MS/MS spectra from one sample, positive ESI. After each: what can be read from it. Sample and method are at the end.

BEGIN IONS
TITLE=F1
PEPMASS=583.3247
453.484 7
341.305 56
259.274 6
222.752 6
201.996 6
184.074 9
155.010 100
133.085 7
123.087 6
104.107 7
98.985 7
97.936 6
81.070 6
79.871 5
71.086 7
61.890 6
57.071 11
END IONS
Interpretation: Low-mass fragments fit 104.107 C5H14NO+, 81.070 C6H9+, 71.086 C5H11+, 57.071 C4H9+. Formula: undetermined. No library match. RT = 823 s

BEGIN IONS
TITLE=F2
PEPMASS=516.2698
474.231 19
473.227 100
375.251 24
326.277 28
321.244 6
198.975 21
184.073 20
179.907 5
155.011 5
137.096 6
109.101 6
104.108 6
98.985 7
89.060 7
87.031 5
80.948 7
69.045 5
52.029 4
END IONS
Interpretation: Low-mass fragments fit 137.096 C9H13O+, 109.101 C8H13+, 104.108 C5H14NO+, 89.060 C4H9O2+. Formula: undetermined. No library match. RT = 824 s

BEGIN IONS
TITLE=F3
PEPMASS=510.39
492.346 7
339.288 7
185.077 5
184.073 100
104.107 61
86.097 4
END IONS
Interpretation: Low-mass fragments fit 104.107 C5H14NO+. Possible markers: 104.107 (choline). Formula: undetermined. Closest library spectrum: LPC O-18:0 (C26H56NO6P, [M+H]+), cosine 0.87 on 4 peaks; too weak to name it. RT = 825 s

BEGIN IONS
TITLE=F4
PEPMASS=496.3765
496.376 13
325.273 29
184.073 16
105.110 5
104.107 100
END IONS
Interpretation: Low-mass fragments fit 104.107 C5H14NO+. Possible markers: 104.107 (choline). Formula: undetermined. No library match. RT = 827 s

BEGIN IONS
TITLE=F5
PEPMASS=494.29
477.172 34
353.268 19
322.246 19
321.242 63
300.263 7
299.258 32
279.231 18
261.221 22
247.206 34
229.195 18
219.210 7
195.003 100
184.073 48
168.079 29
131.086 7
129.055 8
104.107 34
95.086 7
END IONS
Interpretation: Low-mass fragments fit 131.086 C10H11+, 104.107 C5H14NO+, 95.086 C7H11+. Possible markers: 104.107 (choline). Formula: undetermined. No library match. RT = 827 s

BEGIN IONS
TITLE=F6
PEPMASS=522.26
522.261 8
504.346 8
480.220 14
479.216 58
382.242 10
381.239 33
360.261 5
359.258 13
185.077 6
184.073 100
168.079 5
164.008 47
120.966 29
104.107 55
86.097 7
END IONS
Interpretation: Low-mass fragments fit 104.107 C5H14NO+, 86.097 C5H12N+. Possible markers: 104.107 (choline). Formula: undetermined. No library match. RT = 828 s

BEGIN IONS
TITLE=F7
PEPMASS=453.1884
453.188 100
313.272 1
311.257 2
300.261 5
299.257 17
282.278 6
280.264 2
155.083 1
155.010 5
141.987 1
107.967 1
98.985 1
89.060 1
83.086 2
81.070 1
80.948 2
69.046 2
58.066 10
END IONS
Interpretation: Low-mass fragments fit 89.060 C4H9O2+, 83.086 C6H11+, 81.070 C6H9+, 58.066 C3H8N+. Formula: undetermined. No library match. RT = 828 s

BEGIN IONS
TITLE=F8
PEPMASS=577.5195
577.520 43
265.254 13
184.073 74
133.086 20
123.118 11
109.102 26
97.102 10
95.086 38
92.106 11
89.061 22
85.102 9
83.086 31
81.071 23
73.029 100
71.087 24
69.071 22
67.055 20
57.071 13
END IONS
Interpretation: Low-mass fragments fit 133.086 C6H13O3+, 123.118 C9H15+, 109.102 C8H13+, 97.102 C7H13+, 95.086 C7H11+, 85.102 C6H13+, 83.086 C6H11+, 73.029 C3H5O2+, 67.055 C5H7+. Possible markers: 133.086 (polyethylene glycol unit). Formula: undetermined. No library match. RT = 830 s

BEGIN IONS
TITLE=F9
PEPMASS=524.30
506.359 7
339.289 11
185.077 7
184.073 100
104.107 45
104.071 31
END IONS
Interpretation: Low-mass fragments fit 104.107 C5H14NO+, 104.071 C4H10NO2+. Possible markers: 104.107 (choline). Formula: undetermined. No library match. RT = 833 s

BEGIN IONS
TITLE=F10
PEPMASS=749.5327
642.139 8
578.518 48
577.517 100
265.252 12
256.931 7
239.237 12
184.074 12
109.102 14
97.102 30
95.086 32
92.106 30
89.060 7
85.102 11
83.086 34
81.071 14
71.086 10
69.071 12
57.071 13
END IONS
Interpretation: Low-mass fragments fit 109.102 C8H13+, 97.102 C7H13+, 95.086 C7H11+, 89.060 C4H9O2+, 85.102 C6H13+, 81.071 C6H9+. Formula: undetermined. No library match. RT = 834 s

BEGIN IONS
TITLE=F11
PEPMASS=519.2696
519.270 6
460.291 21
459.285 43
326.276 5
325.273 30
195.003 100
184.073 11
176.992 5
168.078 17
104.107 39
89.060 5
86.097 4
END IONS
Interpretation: Low-mass fragments fit 104.107 C5H14NO+, 89.060 C4H9O2+. Possible markers: 104.107 (choline). Formula: undetermined. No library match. RT = 835 s

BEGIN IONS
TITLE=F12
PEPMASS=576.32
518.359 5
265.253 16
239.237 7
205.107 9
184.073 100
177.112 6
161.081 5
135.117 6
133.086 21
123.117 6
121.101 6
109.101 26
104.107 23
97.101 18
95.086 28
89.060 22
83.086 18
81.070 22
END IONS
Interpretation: Low-mass fragments fit 135.117 C10H15+, 133.086 C6H13O3+, 123.117 C9H15+, 121.101 C9H13+, 109.101 C8H13+, 104.107 C5H14NO+, 97.101 C7H13+, 95.086 C7H11+, 89.060 C4H9O2+, 83.086 C6H11+, 81.070 C6H9+. Possible markers: 133.086 (polyethylene glycol unit), 104.107 (choline), 89.060 (polyethylene glycol unit). Formula: undetermined. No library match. RT = 835 s

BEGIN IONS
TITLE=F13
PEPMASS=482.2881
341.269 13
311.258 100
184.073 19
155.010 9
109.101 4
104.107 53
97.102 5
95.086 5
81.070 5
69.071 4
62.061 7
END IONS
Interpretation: Low-mass fragments fit 104.107 C5H14NO+, 95.086 C7H11+, 81.070 C6H9+, 62.061 C2H8NO+. Possible markers: 104.107 (choline). Formula: undetermined. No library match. RT = 842 s

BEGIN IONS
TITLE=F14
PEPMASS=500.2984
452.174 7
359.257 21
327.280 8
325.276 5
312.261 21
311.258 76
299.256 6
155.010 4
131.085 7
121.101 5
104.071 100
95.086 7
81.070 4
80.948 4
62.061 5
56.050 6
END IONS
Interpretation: Low-mass fragments fit 121.101 C9H13+, 104.071 C4H10NO2+, 95.086 C7H11+, 62.061 C2H8NO+. Formula: undetermined. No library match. RT = 849 s

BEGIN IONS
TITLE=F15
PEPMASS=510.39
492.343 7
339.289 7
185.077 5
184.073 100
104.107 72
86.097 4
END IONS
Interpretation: Low-mass fragments fit 104.107 C5H14NO+. Possible markers: 104.107 (choline). Formula: undetermined. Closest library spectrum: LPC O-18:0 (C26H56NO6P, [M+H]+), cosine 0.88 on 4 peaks; too weak to name it. RT = 851 s

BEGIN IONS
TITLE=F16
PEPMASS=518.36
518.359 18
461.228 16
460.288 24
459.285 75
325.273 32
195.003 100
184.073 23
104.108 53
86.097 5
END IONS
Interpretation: Low-mass fragments fit 104.108 C5H14NO+, 86.097 C5H12N+. Possible markers: 104.108 (choline). Formula: undetermined. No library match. RT = 852 s

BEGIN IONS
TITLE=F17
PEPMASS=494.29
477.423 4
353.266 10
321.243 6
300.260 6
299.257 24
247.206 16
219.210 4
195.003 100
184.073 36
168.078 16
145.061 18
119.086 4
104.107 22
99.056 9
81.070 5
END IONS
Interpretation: Low-mass fragments fit 145.061 C5H9N2O3+, 104.107 C5H14NO+, 99.056 C4H7N2O+. Possible markers: 104.107 (choline). Formula: undetermined. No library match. RT = 853 s

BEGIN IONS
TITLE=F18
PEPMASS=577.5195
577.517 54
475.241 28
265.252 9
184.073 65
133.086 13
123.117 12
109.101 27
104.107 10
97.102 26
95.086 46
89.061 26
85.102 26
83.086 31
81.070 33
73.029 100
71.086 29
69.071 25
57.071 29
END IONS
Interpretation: Low-mass fragments fit 133.086 C6H13O3+, 123.117 C9H15+, 109.101 C8H13+, 104.107 C5H14NO+, 97.102 C7H13+, 95.086 C7H11+, 89.061 C4H9O2+, 85.102 C6H13+, 83.086 C6H11+, 81.070 C6H9+, 73.029 C3H5O2+, 71.086 C5H11+, 69.071 C5H9+, 57.071 C4H9+. Possible markers: 89.061 (polyethylene glycol unit). Formula: undetermined. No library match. RT = 855 s

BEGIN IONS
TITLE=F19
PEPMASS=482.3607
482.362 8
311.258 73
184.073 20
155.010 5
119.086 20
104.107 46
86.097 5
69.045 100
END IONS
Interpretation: Low-mass fragments fit 119.086 C9H11+, 104.107 C5H14NO+, 69.045 C3H5N2+. Possible markers: 104.107 (choline). Formula: undetermined. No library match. RT = 859 s

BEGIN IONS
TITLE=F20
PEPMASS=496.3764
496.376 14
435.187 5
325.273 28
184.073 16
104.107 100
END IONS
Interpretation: Low-mass fragments fit 104.107 C5H14NO+. Possible markers: 104.107 (choline). Formula: undetermined. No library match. RT = 859 s

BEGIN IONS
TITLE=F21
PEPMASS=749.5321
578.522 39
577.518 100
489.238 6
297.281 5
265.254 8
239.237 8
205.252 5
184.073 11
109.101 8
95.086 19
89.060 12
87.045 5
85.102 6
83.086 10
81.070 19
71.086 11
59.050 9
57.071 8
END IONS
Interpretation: Low-mass fragments fit 109.101 C8H13+, 95.086 C7H11+, 89.060 C4H9O2+, 85.102 C6H13+, 83.086 C6H11+, 81.070 C6H9+, 71.086 C5H11+, 59.050 C3H7O+. Formula: undetermined. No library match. RT = 863 s

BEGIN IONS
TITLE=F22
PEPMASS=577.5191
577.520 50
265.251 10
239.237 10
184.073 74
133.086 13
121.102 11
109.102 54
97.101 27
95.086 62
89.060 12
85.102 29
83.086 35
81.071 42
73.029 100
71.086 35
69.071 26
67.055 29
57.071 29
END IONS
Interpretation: Low-mass fragments fit 133.086 C6H13O3+, 121.102 C9H13+, 109.102 C8H13+, 97.101 C7H13+, 95.086 C7H11+, 89.060 C4H9O2+, 85.102 C6H13+, 83.086 C6H11+, 81.071 C6H9+, 73.029 C3H5O2+, 71.086 C5H11+, 69.071 C5H9+, 67.055 C5H7+. Formula: undetermined. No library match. RT = 868 s

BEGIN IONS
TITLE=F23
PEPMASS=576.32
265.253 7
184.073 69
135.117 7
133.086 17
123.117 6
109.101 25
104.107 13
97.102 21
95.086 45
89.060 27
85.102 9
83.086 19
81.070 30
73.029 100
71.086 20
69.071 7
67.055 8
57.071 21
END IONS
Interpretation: Low-mass fragments fit 135.117 C10H15+, 133.086 C6H13O3+, 123.117 C9H15+, 109.101 C8H13+, 104.107 C5H14NO+, 97.102 C7H13+, 95.086 C7H11+, 89.060 C4H9O2+, 85.102 C6H13+, 83.086 C6H11+, 81.070 C6H9+, 73.029 C3H5O2+, 71.086 C5H11+, 67.055 C5H7+, 57.071 C4H9+. Possible markers: 133.086 (polyethylene glycol unit), 89.060 (polyethylene glycol unit). Formula: undetermined. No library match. RT = 873 s

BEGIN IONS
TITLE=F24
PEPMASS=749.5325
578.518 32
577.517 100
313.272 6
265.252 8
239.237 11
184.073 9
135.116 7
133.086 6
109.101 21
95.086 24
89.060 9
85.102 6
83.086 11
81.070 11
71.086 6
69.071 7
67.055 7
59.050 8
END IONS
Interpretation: Low-mass fragments fit 133.086 C6H13O3+, 109.101 C8H13+, 95.086 C7H11+, 89.060 C4H9O2+, 85.102 C6H13+, 83.086 C6H11+, 81.070 C6H9+, 71.086 C5H11+, 69.071 C5H9+, 67.055 C5H7+, 59.050 C3H7O+. Formula: undetermined. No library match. RT = 875 s

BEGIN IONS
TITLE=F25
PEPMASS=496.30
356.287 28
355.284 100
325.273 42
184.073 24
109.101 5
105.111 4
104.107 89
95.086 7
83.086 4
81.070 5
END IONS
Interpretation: Low-mass fragments fit 104.107 C5H14NO+, 95.086 C7H11+, 81.070 C6H9+. Possible markers: 104.107 (choline). Formula: undetermined. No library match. RT = 876 s

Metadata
Organism: Theonella swinhoei
Mass spectrometer: Q Exactive
Preparation in this study: Sponge extracts analysed by LC-MS on a Q Exactive; extraction phases and collision energy settings varied between runs.
Material: sponge tissue
Project: Theonella swinhoei (white chemotype)
